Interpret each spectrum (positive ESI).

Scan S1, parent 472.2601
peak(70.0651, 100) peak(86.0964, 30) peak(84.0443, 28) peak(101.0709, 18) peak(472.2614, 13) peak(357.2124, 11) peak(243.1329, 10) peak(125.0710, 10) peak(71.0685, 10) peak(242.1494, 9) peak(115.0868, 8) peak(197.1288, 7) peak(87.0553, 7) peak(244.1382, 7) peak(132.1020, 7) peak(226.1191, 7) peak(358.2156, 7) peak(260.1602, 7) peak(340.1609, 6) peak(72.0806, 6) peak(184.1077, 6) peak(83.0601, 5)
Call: C20H35N6O7+; most likely C20H34N6O7 as [M+H]+. No structure assigned. The selected precursor is its M+1 isotope peak. Confidence 0.77. RT = 3.5 min

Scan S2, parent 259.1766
peak(259.1753, 100) [C11H23N4O3+ (precursor)] peak(203.1281, 44) peak(154.1227, 43) [C9H16NO+] peak(200.1285, 39) [C10H18NO3+ (CH5N3 lost)] peak(72.0808, 35) [C4H10N+] peak(160.1082, 33) [C6H14N3O2+ (C5H9NO lost)] peak(139.1117, 29) [C9H15O+] peak(55.0543, 26) [C4H7+] peak(69.0698, 24) [C5H9+] peak(100.0756, 22) [C5H10NO+] peak(84.0807, 22) [C5H10N+] peak(121.1009, 20) [C9H13+] peak(81.0699, 14) [C6H9+] peak(93.0698, 12) [C7H9+] peak(101.0596, 11) [C5H9O2+] peak(79.0545, 9) [C6H7+] peak(97.1012, 9) [C7H13+] peak(95.0852, 8) [C7H11+] peak(70.0651, 8) [C4H8N+] peak(130.0863, 7) [C6H12NO2+] peak(83.0490, 6) [C5H7O+] peak(116.0703, 6) [C5H10NO2+]
Call: C11H23N4O3+; most likely C11H22N4O3 as [M+H]+. No structure assigned. Likely class: Carboxylic acids and derivatives. Confidence 0.94. RT = 3.0 min.
Candidates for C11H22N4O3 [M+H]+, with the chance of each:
CC(C)C(NC(=O)CCCCNC(=N)N)C(=O)O (in silico), p=0.18
5-[5-(diaminomethylideneamino)pentanoylamino]pentanoic acid, NC(N)=NCCCCC(=O)NCCCCC(=O)O, p=0.04
none of these, p=0.78

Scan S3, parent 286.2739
peak(286.2741, 100) [C17H36NO2+ (precursor)] peak(256.2615, 21) peak(268.2639, 20) [C17H34NO+ (H2O lost)] peak(56.0497, 17) [C3H6N+] peak(60.0446, 14) [C2H6NO+] peak(57.0701, 11) [C4H9+] peak(95.0854, 10) [C7H11+] peak(71.0854, 9) [C5H11+] peak(55.0545, 8) [C4H7+] peak(69.0699, 8) [C5H9+] peak(67.0544, 7) [C5H7+] peak(83.0855, 7) [C6H11+] peak(240.2675, 7) [C16H34N+ (CH2O2 lost)] peak(86.0599, 5) [C4H8NO+] peak(279.9499, 5) peak(81.0696, 4) [C6H9+] peak(72.0446, 3) [C3H6NO+]
Call: Ion formula C17H36NO2+; adduct and structure open. Confidence 1.00. RT = 6.6 min

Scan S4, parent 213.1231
peak(70.0651, 100) [C4H8N+] peak(213.1233, 28) [C10H17N2O3+ (precursor)] peak(88.0757, 28) [C4H10NO+] peak(116.0707, 13) [C5H10NO2+ (C5H7NO lost)] peak(91.0594, 5) peak(86.0963, 4) [C5H12N+] peak(81.0700, 4) peak(114.0554, 3) peak(83.0854, 3) peak(185.0719, 3)
Call: [M+H]+ of C10H16N2O3; a weak lead is Pro-Pro, O=C(O)C1CCCN1C(=O)C1CCCN1 or something close to it. Likely class: Carboxylic acids and derivatives. Confidence 0.56. RT = 3.7 min.
Candidates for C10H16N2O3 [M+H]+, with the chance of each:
Pro-Pro, O=C(O)C1CCCN1C(=O)C1CCCN1, p=0.56
none of these, p=0.44

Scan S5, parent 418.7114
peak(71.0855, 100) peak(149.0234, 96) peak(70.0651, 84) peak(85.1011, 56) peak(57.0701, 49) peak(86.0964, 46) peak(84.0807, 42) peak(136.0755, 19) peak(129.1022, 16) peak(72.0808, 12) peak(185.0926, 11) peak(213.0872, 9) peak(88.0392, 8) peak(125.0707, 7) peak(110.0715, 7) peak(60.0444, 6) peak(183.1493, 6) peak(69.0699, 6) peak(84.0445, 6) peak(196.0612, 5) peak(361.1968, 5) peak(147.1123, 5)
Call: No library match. No formula scored well. By mass alone: 147.1123 C6H15N2O2+, 136.0755 C8H10NO+, 129.1022 C6H13N2O+, 125.0707 C6H9N2O+, 110.0715 C5H8N3+, 88.0392 C3H6NO2+, 86.0964 C5H12N+, 85.1011 C6H13+, 84.0807 C5H10N+, 84.0445 C4H6NO+, 72.0808 C4H10N+, 71.0855 C5H11+, 70.0651 C4H8N+, 69.0699 C5H9+, 60.0444 C2H6NO+, 57.0701 C4H9+. RT = 3.2 min

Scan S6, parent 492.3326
peak(85.0284, 100) [C4H5O2+] peak(492.3319, 87) [C28H46NO6+ (precursor)] peak(123.0445, 31) [C7H7O2+] peak(60.0809, 23) [C3H10N+] peak(149.0598, 16) [C9H9O2+] peak(163.0759, 11) [C10H11O2+] peak(121.1011, 10) [C9H13+] peak(331.2271, 10) [C21H31O3+] peak(95.0859, 9) [C7H11+] peak(67.0542, 9) [C5H7+] peak(84.0805, 7) [C5H10N+] peak(81.0699, 7) [C6H9+] peak(145.1010, 7) [C11H13+] peak(100.0753, 6) [C5H10NO+] peak(79.0542, 6) [C6H7+] peak(475.2990, 6) peak(93.9369, 6) peak(53.0388, 4) [C4H5+]
Call: C28H46NO6+; most likely C28H45NO6 as [M+H]+. No structure assigned. Likely class: Fatty Acyls. Confidence 0.87. RT = 6.0 min.
Candidates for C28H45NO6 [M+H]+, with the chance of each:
C[N+](C)(C)CC(CC(=O)[O-])OC(=O)CCCCCC=CCCCCCCCc1cc(O)cc(O)c1 (in silico), p=0.18
none of these, p=0.82

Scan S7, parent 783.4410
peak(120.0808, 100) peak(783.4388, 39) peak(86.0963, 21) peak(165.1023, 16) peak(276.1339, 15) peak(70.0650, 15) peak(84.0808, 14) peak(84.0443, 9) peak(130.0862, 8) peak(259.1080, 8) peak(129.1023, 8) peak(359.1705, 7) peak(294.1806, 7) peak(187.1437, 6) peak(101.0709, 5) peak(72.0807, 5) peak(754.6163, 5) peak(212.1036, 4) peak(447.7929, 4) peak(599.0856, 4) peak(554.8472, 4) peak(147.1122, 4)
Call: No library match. No formula scored well. By mass alone: 165.1023 C9H13N2O+, 130.0862 C6H12NO2+, 129.1023 C6H13N2O+, 120.0808 C8H10N+, 101.0709 C4H9N2O+, 86.0963 C5H12N+, 84.0808 C5H10N+, 84.0443 C4H6NO+, 70.0650 C4H8N+. RT = 4.1 min

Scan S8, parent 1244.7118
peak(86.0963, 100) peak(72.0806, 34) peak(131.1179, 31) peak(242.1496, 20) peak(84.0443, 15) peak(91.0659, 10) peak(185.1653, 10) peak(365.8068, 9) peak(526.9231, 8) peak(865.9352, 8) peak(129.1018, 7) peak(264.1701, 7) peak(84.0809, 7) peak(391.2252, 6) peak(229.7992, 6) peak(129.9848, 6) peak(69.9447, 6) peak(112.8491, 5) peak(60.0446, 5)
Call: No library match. No formula scored well. By mass alone: 131.1179 C6H15N2O+, 129.1018 C6H13N2O+, 86.0963 C5H12N+, 84.0809 C5H10N+, 84.0443 C4H6NO+, 72.0806 C4H10N+, 60.0446 C2H6NO+. RT = 4.1 min

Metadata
Species: Mus musculus
Instrument: Q Exactive
Preparation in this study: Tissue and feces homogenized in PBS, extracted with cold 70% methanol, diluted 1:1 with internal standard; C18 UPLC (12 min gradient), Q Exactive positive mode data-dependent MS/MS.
Extract: 70% methanol
Material: feces
Genotype: Baat knockout
Data set: BAAT knockout mouse metabolome
